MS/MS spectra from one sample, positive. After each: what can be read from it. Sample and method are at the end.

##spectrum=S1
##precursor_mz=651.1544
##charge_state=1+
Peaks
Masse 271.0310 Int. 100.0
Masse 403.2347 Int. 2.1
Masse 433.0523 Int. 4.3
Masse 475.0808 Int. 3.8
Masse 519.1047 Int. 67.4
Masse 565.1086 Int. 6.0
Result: Formula candidates: C23H32N4O16P+, score 0.09. tR 4089 s. CE 35.

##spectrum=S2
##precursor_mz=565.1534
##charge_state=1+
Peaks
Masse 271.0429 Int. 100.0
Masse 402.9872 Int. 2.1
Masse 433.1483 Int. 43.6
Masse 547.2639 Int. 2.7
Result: Tentative composition C26H29O14+. A better scan would help confirm this. tR 3980 s. CE 35.

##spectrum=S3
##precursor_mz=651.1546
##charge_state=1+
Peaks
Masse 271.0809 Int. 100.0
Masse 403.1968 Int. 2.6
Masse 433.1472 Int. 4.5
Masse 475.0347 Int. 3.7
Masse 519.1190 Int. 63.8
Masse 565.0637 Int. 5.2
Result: Formula candidates: C23H32N4O16P+, score 0.15. tR 4014 s. CE 35.

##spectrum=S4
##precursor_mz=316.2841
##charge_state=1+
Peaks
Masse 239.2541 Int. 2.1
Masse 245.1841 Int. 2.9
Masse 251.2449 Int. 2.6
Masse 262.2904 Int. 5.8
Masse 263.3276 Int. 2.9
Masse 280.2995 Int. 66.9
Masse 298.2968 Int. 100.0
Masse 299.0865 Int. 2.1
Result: Tentative composition C18H38NO3+. Much of the strong signal is not assigned to this ion. tR 3852 s. CE 35.

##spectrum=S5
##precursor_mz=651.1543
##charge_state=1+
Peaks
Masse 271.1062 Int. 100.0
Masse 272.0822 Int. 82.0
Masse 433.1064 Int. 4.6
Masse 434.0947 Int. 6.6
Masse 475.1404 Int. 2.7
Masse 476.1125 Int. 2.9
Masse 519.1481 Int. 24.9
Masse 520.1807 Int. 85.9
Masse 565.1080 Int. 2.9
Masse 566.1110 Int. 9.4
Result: Formula candidates: C23H32N4O16P+, score 0.08. tR 3882 s. CE 35.

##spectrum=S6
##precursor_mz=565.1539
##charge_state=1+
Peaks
Masse 271.0599 Int. 100.0 <C15H11O5+>
Masse 403.1462 Int. 4.1
Masse 433.0002 Int. 42.6
Result: Tentative composition C26H29O14+. tR 4098 s. CE 35.
Structure candidates for C26H28O14 [M+H]+, most likely first: Apiin, O=c1cc(-c2ccc(O)cc2)oc2cc(OC3OC(CO)C(O)C(O)C3OC3OCC(O)(CO)C3O)cc(O)c12 (0.26); something else (0.74)

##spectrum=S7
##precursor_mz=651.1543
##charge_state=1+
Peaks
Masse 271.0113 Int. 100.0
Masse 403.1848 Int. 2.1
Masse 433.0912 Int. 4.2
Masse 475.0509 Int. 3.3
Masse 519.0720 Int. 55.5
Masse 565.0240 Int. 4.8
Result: Formula candidates: C23H32N4O16P+, score 0.09. tR 3944 s. CE 35.

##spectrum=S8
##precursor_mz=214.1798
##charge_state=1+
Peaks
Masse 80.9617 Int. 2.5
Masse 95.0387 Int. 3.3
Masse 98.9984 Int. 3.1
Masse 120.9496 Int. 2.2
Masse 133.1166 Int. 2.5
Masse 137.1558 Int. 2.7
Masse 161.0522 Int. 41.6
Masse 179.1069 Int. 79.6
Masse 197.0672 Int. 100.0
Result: Tentative composition C12H24NO2+. A better scan would help confirm this. Much of the strong signal is not assigned to this ion. tR 3891 s. CE 35.

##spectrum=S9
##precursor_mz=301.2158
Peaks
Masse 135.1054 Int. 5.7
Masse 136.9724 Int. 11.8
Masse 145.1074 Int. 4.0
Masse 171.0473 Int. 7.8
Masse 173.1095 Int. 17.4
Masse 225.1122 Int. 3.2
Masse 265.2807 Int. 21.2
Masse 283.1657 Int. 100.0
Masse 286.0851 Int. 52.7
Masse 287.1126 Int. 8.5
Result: Tentative composition C20H29O2+. A better scan would help confirm this. Much of the strong signal is not assigned to this ion. tR 4001 s. CE 35.

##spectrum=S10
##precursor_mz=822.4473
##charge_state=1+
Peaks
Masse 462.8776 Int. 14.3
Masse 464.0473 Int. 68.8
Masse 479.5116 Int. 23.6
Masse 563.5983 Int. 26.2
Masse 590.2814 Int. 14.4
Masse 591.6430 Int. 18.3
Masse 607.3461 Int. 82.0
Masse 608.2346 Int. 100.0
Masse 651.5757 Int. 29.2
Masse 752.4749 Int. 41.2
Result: Tentative composition C39H68NO17+. Much of the strong signal is not assigned to this ion. tR 4032 s. CE 35.

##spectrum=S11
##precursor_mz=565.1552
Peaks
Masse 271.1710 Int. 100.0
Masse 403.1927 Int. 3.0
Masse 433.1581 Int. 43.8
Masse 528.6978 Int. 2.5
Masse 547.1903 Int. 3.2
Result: Formula candidates: C18H35N2O14P2+, score 0.47. tR 3908 s. CE 35.

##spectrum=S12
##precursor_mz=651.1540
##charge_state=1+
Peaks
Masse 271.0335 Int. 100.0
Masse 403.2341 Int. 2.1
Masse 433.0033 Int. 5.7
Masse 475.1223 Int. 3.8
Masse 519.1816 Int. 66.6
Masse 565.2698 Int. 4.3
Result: Formula candidates: C23H32N4O16P+, score 0.16. tR 3981 s. CE 35.

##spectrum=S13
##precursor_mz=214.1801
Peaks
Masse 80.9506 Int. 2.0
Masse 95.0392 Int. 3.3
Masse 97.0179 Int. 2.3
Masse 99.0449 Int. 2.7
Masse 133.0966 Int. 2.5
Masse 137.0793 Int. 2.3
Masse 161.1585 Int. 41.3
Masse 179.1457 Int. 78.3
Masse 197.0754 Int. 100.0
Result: Tentative composition C12H24NO2+. A better scan would help confirm this. Much of the strong signal is not assigned to this ion. tR 3890 s. CE 35.

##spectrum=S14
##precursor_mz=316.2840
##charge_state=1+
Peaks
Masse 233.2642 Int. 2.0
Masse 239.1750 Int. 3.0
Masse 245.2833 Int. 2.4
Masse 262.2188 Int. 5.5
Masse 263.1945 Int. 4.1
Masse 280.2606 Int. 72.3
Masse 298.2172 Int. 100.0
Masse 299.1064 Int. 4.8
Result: Tentative composition C18H38NO3+. A better scan would help confirm this. Much of the strong signal is not assigned to this ion. tR 3851 s. CE 35.

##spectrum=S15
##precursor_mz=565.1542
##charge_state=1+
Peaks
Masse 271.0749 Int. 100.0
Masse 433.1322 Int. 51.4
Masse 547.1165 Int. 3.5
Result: Formula candidates: C24H30NaO14+, score 0.09. tR 4014 s. CE 35.

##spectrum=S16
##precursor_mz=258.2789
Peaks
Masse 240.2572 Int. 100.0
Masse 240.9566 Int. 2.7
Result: Tentative composition C16H36NO+. Much of the strong signal is not assigned to this ion. tR 4037 s. CE 35.

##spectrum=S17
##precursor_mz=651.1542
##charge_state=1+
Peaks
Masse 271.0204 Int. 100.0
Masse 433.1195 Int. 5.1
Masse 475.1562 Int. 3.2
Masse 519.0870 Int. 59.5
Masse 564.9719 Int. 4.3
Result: Formula candidates: C23H32N4O16P+, score 0.13. tR 3948 s. CE 35.

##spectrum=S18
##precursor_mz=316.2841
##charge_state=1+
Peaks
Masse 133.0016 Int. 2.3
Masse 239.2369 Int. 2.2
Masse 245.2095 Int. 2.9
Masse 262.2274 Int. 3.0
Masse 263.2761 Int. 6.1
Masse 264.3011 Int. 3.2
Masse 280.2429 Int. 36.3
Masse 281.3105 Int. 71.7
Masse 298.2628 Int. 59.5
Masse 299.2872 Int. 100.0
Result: Tentative composition C18H38NO3+. A better scan would help confirm this. Much of the strong signal is not assigned to this ion. tR 3856 s. CE 35.

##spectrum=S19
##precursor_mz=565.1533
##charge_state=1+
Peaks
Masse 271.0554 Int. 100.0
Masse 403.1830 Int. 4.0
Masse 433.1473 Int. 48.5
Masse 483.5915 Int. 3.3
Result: Tentative composition C26H29O14+. A better scan would help confirm this. tR 3977 s. CE 35.
Structure candidates for C26H28O14 [M+H]+, most likely first: Apiin, O=c1cc(-c2ccc(O)cc2)oc2cc(OC3OC(CO)C(O)C(O)C3OC3OCC(O)(CO)C3O)cc(O)c12 (0.32); something else (0.68)

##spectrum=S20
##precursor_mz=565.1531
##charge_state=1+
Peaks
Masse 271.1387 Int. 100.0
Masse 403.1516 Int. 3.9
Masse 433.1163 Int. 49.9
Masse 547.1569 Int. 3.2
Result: Tentative composition C26H29O14+. A better scan would help confirm this. tR 3942 s. CE 35.

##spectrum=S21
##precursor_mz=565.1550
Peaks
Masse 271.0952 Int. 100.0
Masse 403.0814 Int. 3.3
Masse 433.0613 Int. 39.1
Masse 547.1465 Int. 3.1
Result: Tentative composition C26H29O14+. A better scan would help confirm this. tR 3945 s. CE 35.

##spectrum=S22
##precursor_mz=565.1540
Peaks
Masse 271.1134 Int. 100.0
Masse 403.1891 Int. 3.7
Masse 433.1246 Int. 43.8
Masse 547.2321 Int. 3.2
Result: Tentative composition C26H29O14+. A better scan would help confirm this. tR 4046 s. CE 35.

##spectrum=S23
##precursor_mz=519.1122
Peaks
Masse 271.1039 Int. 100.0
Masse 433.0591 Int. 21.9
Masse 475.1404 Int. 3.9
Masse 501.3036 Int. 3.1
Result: Formula candidates: C32H18F3N2S+, score 0.17. The spectrum may be mixed. tR 3846 s. CE 35.

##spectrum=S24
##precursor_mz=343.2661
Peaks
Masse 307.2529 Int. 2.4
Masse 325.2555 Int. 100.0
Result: Neutral losses: H2O to 325.2555. Formula candidates: C20H39O2S+, score 0.61. Top candidate: [M+H]+ of C20H38O2S. tR 4004 s. CE 35.

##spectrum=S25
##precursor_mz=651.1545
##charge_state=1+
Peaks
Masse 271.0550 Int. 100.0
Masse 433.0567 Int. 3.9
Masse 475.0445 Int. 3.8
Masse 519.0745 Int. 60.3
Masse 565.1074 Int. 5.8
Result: Formula candidates: C23H32N4O16P+, score 0.09. tR 3878 s. CE 35.

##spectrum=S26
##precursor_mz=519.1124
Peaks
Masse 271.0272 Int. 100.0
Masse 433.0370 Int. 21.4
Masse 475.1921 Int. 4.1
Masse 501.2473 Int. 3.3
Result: Formula candidates: C22H24NaO13+, score 0.21. The spectrum may be mixed. tR 4038 s. CE 35.

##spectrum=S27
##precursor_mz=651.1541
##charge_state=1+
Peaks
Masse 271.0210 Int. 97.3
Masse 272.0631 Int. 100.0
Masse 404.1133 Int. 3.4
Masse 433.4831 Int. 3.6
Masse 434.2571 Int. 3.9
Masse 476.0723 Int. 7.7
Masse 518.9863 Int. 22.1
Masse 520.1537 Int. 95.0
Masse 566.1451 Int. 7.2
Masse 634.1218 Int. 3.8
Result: Formula candidates: C23H32N4O16P+, score 0.11. tR 3988 s. CE 35.

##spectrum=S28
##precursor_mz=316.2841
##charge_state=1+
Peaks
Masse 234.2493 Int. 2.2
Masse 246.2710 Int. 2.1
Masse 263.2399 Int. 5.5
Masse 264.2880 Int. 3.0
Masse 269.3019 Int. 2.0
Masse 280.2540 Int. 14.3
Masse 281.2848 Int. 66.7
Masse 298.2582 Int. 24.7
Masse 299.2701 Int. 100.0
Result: Tentative composition C18H38NO3+. A better scan would help confirm this. Much of the strong signal is not assigned to this ion. tR 3858 s. CE 35.

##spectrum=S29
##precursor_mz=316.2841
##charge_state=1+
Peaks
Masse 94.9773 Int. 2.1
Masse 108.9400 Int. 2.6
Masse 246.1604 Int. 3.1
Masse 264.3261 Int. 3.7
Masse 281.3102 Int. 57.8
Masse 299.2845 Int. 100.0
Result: Tentative composition C18H38NO3+. tR 3854 s. CE 35.

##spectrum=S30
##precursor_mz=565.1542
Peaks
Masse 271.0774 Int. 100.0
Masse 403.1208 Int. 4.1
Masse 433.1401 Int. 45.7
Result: Tentative composition C26H29O14+. A better scan would help confirm this. tR 4048 s. CE 35.

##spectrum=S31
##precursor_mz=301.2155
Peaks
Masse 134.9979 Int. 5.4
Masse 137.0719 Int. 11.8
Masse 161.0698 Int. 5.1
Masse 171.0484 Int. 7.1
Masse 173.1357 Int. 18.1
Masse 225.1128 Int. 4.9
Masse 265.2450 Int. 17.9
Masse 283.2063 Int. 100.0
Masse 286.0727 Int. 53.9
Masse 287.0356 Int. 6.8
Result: Tentative composition C20H29O2+. Much of the strong signal is not assigned to this ion. tR 4006 s. CE 35.

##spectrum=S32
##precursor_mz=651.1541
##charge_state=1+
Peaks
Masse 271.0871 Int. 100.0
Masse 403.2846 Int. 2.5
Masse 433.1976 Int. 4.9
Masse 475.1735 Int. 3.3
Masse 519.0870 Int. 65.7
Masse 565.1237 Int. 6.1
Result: Formula candidates: C23H32N4O16P+, score 0.17. tR 4087 s. CE 35.

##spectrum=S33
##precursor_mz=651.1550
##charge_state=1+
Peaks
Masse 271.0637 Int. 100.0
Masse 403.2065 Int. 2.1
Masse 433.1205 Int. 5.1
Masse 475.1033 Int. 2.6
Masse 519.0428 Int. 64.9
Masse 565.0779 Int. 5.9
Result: Tentative composition C29H31O17+. tR 3843 s. CE 35.

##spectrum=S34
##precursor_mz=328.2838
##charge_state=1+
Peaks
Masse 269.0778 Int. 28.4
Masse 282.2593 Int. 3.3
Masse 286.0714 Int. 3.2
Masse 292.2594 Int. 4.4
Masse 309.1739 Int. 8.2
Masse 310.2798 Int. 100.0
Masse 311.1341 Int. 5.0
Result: Tentative composition C19H38NO3+. A better scan would help confirm this. Much of the strong signal is not assigned to this ion. tR 4101 s. CE 35.

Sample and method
Listed for the study as a whole: Petroselinum crispum, blank sample
MS platform: LTQ-FT (Thermo Fisher Scientific)
This injection: organism: Petroselinum crispum; cultivar: Paramount; treatment: greenhouse grown; tissue: shoot
Dataset: LC-MS analysis of parsley
Accession: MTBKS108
